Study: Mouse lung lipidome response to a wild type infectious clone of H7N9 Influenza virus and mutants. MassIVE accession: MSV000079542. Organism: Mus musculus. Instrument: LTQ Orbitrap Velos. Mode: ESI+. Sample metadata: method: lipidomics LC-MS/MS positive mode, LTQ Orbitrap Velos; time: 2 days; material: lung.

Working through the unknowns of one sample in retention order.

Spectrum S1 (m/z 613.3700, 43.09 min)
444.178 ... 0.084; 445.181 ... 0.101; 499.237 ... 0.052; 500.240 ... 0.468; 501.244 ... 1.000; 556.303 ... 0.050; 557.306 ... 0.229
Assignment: Ranked ion formulas (unconfirmed): C36H53O8+ (70% of fragment height).

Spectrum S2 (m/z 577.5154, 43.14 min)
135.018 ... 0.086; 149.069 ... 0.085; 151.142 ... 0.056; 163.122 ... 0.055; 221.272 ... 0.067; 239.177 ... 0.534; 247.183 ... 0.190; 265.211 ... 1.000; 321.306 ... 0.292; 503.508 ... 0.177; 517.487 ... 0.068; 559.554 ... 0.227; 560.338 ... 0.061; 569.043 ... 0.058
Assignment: The ion is C37H69O4+. A better scan would help confirm this.

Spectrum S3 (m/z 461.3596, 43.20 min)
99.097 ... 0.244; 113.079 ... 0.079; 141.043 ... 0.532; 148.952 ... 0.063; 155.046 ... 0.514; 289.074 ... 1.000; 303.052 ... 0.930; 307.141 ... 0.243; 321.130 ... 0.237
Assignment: Best ion formula, uncertain: C29H49O4+. This ion alone may not settle the call. Much of the strong signal is not assigned to this ion.

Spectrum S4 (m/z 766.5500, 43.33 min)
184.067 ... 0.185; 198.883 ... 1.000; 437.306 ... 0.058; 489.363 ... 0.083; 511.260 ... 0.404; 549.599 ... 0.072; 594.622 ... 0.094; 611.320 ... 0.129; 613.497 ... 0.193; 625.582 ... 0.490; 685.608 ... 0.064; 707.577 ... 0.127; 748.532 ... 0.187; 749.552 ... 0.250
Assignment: Best ion formula, uncertain: C40H81NO10P+. A better scan would help confirm this. Much of the strong signal is not assigned to this ion.

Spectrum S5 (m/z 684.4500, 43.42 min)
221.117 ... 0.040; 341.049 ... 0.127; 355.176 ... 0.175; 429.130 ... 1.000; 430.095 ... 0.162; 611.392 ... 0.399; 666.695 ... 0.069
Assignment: Reads as siloxane background ion. A better scan would help confirm this. (p = 0.93)

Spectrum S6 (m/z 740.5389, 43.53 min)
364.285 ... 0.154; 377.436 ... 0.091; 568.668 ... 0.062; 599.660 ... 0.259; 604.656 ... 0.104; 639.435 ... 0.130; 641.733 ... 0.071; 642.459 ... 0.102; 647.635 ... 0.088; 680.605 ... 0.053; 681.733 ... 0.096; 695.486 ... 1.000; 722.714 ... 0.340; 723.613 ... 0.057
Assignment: Best ion formula, uncertain: C38H79NO10P+.

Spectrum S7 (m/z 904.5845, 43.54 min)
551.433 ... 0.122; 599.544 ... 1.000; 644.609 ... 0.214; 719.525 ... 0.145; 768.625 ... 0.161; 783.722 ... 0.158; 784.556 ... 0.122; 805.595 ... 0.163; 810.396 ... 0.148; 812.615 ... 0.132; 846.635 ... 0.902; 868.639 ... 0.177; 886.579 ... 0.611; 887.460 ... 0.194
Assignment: Best ion formula, uncertain: C47H87NO13P+. A better scan would help confirm this.

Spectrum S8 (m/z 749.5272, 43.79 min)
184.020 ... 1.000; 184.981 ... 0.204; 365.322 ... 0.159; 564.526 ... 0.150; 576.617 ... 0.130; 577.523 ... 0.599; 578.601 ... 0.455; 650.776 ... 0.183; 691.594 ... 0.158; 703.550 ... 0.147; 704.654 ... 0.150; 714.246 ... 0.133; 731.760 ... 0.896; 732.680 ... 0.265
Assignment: Best ion formula, uncertain: C40H78O10P+. Much of the strong signal is not assigned to this ion.

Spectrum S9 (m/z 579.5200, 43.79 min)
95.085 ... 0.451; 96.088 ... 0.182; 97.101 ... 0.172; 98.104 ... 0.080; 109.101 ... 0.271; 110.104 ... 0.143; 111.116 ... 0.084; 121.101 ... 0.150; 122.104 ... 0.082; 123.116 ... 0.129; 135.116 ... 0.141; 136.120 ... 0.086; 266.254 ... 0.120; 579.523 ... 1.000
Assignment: Fragments with one fitting formula: 135.116 C10H15+, 123.116 C9H15+, 121.101 C9H13+, 111.116 C8H15+, 109.101 C8H13+, 97.101 C7H13+, 95.085 C7H11+.

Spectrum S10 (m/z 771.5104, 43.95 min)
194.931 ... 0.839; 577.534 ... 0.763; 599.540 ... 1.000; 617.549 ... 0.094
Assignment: Best ion formula, uncertain: C40H77NaO10P+. A better scan would help confirm this.

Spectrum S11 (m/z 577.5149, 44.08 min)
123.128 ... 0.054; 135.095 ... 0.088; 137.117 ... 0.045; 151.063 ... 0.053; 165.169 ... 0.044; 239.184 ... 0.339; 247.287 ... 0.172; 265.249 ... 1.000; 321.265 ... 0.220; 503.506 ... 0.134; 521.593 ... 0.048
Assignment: Best ion formula, uncertain: C37H69O4+. A better scan would help confirm this.

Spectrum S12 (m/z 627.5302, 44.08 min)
91.054 ... 0.236 C7H7+; 93.069 ... 0.150 C7H9+; 95.085 ... 0.369 C7H11+; 97.101 ... 0.147 C7H13+; 105.069 ... 0.220 C8H9+; 109.101 ... 0.240 C8H13+; 119.085 ... 0.275 C9H11+; 121.101 ... 0.112 C9H13+; 123.116 ... 0.123 C9H15+; 131.085 ... 0.115 C10H11+; 133.100 ... 0.195 C10H13+; 203.178 ... 0.198 C15H23+; 341.303 ... 1.000 C21H41O3+; 627.530 ... 0.342 C41H71O4+ (precursor)
Assignment: Best ion formula, uncertain: C41H71O4+.

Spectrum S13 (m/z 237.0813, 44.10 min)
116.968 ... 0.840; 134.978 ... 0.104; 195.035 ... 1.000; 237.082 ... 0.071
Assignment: Likely calcium adduct ion: CaC8H21O3S+. (p = 0.93)

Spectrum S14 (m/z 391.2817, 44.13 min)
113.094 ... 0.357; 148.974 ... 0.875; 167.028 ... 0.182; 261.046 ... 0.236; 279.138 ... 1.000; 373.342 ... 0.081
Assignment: Best ion formula, uncertain: C24H39O4+. A better scan would help confirm this. Much of the strong signal is not assigned to this ion.

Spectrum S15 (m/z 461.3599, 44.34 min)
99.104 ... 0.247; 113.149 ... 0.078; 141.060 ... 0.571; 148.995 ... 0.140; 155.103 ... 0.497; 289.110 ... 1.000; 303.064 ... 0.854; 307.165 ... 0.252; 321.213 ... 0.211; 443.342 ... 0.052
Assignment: Best ion formula, uncertain: C29H49O4+. This ion alone may not settle the call. Much of the strong signal is not assigned to this ion.

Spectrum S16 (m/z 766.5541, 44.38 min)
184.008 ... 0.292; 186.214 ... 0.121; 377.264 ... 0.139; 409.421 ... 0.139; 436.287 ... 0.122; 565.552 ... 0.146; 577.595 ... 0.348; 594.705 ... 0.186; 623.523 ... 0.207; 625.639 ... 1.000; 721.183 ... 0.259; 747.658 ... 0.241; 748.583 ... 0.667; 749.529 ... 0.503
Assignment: Best ion formula, uncertain: C40H81NO10P+. A better scan would help confirm this. Much of the strong signal is not assigned to this ion.

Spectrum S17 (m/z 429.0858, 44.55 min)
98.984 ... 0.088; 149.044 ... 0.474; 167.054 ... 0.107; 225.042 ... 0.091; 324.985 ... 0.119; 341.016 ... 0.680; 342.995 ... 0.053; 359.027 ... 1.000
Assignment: Reads as siloxane background ion. (p = 0.95)

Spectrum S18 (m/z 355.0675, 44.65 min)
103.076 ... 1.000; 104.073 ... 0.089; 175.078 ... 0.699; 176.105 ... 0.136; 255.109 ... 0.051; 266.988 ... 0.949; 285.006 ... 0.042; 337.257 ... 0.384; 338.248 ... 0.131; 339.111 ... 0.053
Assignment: Reads as siloxane background ion. A better scan would help confirm this. (p = 0.93)

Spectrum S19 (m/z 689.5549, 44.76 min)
184.015 ... 1.000 C7H7NO3P+; 548.487 ... 0.224; 671.587 ... 0.126
Assignment: Best ion formula, uncertain: C38H78N2O6P+. (p = 0.81)

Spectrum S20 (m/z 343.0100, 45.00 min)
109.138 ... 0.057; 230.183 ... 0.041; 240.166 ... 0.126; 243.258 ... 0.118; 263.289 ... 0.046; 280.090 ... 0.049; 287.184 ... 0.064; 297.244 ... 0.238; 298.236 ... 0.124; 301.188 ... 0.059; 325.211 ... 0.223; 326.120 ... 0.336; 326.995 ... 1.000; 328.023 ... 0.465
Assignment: Reads as inorganic or metal-containing ion. A better scan would help confirm this. (p = 0.78)

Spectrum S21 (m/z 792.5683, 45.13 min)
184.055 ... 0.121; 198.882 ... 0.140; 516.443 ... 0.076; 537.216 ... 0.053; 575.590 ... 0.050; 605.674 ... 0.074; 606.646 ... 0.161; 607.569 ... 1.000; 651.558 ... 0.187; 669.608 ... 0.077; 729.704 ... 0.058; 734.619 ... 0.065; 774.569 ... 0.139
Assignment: The ion is C42H83NO10P+.

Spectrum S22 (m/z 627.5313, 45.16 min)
91.054 ... 0.250 C7H7+; 93.070 ... 0.169 C7H9+; 95.085 ... 0.411 C7H11+; 97.101 ... 0.135 C7H13+; 105.069 ... 0.177 C8H9+; 107.085 ... 0.104 C8H11+; 109.101 ... 0.250 C8H13+; 119.085 ... 0.258 C9H11+; 123.116 ... 0.124 C9H15+; 131.085 ... 0.104 C10H11+; 133.100 ... 0.216 C10H13+; 203.178 ... 0.211 C15H23+; 341.303 ... 1.000 C21H41O3+; 627.531 ... 0.326 C41H71O4+ (precursor)
Assignment: Best ion formula, uncertain: C41H71O4+.

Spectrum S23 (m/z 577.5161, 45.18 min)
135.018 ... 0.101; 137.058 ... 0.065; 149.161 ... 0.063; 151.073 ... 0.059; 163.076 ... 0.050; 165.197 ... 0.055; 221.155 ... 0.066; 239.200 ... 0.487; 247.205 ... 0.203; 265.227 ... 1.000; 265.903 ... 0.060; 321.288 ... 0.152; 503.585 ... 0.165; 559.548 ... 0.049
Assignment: Best ion formula, uncertain: C37H69O4+.

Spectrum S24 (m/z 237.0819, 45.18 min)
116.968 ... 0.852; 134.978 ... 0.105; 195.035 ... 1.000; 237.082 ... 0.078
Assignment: Likely calcium adduct ion: CaC8H21O3S+. (p = 0.93)

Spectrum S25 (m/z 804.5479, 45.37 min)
183.992 ... 1.000 C7H5O4P+•; 605.606 ... 0.050; 619.597 ... 0.141; 744.600 ... 0.116; 745.545 ... 0.182; 786.653 ... 0.097
Assignment: Best ion formula, uncertain: C46H79NO8P+. A better scan would help confirm this. (p = 0.81)

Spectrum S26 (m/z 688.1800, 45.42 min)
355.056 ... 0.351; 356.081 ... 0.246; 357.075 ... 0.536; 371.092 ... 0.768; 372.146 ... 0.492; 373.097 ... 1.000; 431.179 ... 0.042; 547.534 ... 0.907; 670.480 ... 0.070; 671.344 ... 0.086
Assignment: Reads as siloxane background ion. A better scan would help confirm this. (p = 0.89)

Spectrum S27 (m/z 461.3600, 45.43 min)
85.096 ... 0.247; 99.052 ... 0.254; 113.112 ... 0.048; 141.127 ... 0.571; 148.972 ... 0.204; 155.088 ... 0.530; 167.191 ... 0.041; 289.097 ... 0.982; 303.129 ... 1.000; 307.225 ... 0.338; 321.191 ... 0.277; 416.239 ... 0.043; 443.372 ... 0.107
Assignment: Best ion formula, uncertain: C29H49O4+. This ion alone may not settle the call. Much of the strong signal is not assigned to this ion.

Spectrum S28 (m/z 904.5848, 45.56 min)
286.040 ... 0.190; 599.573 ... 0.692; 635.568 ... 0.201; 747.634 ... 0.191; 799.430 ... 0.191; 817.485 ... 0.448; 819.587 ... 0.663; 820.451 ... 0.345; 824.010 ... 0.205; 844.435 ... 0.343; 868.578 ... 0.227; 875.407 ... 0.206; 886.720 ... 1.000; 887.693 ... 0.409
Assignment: Best ion formula, uncertain: C47H87NO13P+.

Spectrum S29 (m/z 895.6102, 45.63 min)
91.054 ... 0.089 C7H7+; 93.070 ... 0.074 C7H9+; 95.085 ... 0.103 C7H11+; 102.054 ... 0.489 C4H8NO2+; 105.070 ... 0.065 C8H9+; 109.101 ... 0.084 C8H13+; 119.085 ... 0.062 C9H11+; 131.085 ... 0.075 C10H11+; 184.073 ... 0.068 C5H15NO4P+; 283.017 ... 0.060; 341.302 ... 0.125; 487.219 ... 0.063; 610.245 ... 0.087; 651.530 ... 1.000
Assignment: Tentatively the lipid PS 43:6 (C49H84NO10P, [M+NH4]+). (p = 0.65)
